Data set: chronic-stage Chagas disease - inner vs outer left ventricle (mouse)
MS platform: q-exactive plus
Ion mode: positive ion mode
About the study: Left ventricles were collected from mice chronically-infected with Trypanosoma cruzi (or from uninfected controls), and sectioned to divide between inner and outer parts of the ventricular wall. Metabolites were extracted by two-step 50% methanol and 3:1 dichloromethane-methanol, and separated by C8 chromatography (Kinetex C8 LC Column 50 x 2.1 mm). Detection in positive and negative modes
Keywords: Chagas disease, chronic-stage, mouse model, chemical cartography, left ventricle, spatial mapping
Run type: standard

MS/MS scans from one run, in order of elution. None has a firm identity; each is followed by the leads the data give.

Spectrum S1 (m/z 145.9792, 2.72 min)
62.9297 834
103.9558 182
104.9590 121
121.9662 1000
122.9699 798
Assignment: Likely inorganic or metal-containing ion. (p = 0.80)

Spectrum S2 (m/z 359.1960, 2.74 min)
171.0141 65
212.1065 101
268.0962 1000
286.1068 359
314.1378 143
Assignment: Tentative composition C20H27N2O4+. Some main peaks are unassigned, so the spectrum may be mixed.

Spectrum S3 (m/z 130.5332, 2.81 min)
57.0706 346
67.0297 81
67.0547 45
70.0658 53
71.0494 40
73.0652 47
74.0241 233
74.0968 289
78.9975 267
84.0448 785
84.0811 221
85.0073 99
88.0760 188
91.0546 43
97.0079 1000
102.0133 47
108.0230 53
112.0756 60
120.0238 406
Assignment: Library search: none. No formula scored well.

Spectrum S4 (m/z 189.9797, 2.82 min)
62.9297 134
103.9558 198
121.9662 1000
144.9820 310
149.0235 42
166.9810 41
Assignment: Likely inorganic or metal-containing ion. (p = 0.80)

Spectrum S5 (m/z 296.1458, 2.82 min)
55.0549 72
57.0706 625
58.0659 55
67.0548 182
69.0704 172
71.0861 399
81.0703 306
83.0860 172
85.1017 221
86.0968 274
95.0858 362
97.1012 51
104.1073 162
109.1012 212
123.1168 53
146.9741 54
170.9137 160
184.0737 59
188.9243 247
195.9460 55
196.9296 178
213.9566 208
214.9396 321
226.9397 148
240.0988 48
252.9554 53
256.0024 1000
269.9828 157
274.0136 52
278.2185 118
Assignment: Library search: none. No formula scored well. Low-mass fragments fit 123.1168 C9H15+, 109.1012 C8H13+, 104.1073 C5H14NO+, 97.1012 C7H13+, 95.0858 C7H11+, 86.0968 C5H12N+, 85.1017 C6H13+, 83.0860 C6H11+, 81.0703 C6H9+, 71.0861 C5H11+, 69.0704 C5H9+, 67.0548 C5H7+.

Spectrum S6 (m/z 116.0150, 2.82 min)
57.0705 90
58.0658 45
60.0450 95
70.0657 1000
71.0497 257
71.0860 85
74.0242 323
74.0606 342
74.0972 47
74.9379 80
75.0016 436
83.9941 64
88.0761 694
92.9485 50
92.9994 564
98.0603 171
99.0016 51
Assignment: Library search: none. No formula scored well.

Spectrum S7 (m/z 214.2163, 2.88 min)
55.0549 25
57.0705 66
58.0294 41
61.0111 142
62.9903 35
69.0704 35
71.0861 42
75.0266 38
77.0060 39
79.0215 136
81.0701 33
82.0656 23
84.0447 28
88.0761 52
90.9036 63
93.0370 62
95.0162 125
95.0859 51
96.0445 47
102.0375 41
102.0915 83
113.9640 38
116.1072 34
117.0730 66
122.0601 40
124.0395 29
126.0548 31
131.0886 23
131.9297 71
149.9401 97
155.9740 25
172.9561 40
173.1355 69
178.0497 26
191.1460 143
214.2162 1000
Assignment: Tentative composition C13H28NO+. The call may need more than this one scan.

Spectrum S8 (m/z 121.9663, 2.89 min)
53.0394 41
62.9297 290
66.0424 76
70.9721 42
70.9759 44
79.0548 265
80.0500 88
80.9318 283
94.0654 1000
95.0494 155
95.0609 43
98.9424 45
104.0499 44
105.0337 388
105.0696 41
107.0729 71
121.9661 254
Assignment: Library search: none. No formula scored well.

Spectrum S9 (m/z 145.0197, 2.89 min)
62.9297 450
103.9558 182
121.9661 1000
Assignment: Likely inorganic or metal-containing ion. (p = 0.80)

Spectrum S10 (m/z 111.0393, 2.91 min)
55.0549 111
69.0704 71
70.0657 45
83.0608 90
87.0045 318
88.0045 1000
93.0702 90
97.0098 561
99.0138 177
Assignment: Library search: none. No formula scored well.

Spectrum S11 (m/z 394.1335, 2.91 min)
60.0450 262 C2H6NO+
79.0547 136 C6H7+
81.0339 149 C5H5O+
84.0448 136 C4H6NO+
85.0288 128 C4H5O2+
95.0493 93 C6H7O+
96.0446 127 C5H6NO+
106.0652 162 C7H8N+
107.0494 129 C7H7O+
108.0446 95 C6H6NO+
109.0285 95 C6H5O2+
110.0602 92 C6H8NO+
121.0284 118 C7H5O2+
122.0600 210 C7H8NO+
123.0441 159 C7H7O2+
132.0442 137 C8H6NO+
133.0282 102 C8H5O2+
134.0600 188 C8H8NO+
136.0392 239 C7H6NO2+
138.0548 127 C7H8NO2+
150.0548 437 C8H8NO2+
151.0388 612 C8H7O3+
178.0496 441 C9H8NO3+
179.0336 965 C9H7O4+
182.0445 312 C8H8NO4+
196.0602 507 C9H10NO4+
197.0440 114 C9H9O5+
214.0706 93 C9H12NO5+
238.0704 316
256.0806 152
274.0912 127
298.0911 216
316.1017 1000
334.1127 106 C13H20NO9+ loss of C2H4O2
358.1119 318
376.1227 607
Assignment: Composition C15H24NO11+; not identified further. (p = 1.00)

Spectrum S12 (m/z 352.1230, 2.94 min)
60.0450 208 C2H6NO+
68.0500 98 C4H6N+
81.0339 71 C5H5O+
84.0448 105 C4H6NO+
85.0288 70 C4H5O2+
95.0494 104 C6H7O+
96.0446 72 C5H6NO+
103.0392 85 C4H7O3+
110.0601 75 C6H8NO+
112.0394 145 C5H6NO2+
120.0444 73 C7H6NO+
121.0284 598 C7H5O2+
122.0600 70 C7H8NO+
123.0440 133 C7H7O2+
124.0394 56 C6H6NO2+
126.0548 61 C6H8NO2+
130.0499 57 C5H8NO3+
136.0392 82 C7H6NO2+
138.0549 67 C7H8NO2+
150.0547 130 C8H8NO2+
151.0388 194 C8H7O3+
154.0497 93 C7H8NO3+
167.0336 276 C8H7O4+
172.0602 64 C7H10NO4+
178.0496 95 C9H8NO3+
179.0335 218 C9H7O4+
196.0602 140
197.0441 226
214.0705 121 C9H12NO5+
215.0547 81 C9H11O6+
232.0810 130 C9H14NO6+
256.0807 104
274.0913 1000
292.1019 74
316.1018 76
334.1121 204
Assignment: Ion C13H22NO10+, likely [M+H]+ of C13H21NO10; structure open. Class: Organooxygen compounds. (p = 0.96).
Candidates for C13H21NO10 [M+H]+, with the chance of each: N-Acetyl-9-O-acetylneuraminic acid, CC(=O)NC1C(O)CC(O)(C(=O)O)OC1C(O)C(O)COC(C)=O: 28%; CC(=O)NC1C(OC(C)=O)CC(O)(C(=O)O)OC1C(O)C(O)CO: 12%; 7-O-Acetyl-N-acetylneuraminic acid, CC(=O)NC1C(O)CC(O)(C(=O)O)OC1C(OC(C)=O)C(O)CO: 7%; CC(=O)NC1C(O)CC(OC(C)=O)(C(=O)O)OC1C(O)C(O)CO: 4%; CC(=O)N(C(C)=O)C1C(O)CC(O)(C(=O)O)OC1C(O)C(O)CO: 3%; not listed: 46%

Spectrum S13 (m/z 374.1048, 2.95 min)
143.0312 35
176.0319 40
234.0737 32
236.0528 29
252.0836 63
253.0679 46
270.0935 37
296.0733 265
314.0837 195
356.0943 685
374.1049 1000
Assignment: Ion C13H21NNaO10+, likely [M+Na]+ of C13H21NO10; structure open.

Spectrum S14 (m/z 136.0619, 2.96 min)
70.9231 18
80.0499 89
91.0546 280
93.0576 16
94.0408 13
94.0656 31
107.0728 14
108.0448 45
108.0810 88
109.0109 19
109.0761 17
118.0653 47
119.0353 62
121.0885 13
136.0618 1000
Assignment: Composition C5H6N5+; not identified further.

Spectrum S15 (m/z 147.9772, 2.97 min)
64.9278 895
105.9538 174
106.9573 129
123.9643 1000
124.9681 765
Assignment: Likely inorganic or metal-containing ion. (p = 0.80)

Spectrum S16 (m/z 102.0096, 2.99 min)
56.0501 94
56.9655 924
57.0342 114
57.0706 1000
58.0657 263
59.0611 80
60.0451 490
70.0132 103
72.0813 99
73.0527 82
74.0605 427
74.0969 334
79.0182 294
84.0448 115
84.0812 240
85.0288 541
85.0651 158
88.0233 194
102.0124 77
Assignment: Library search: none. No formula scored well. Low-mass fragments fit 79.0182 C5H3O+.
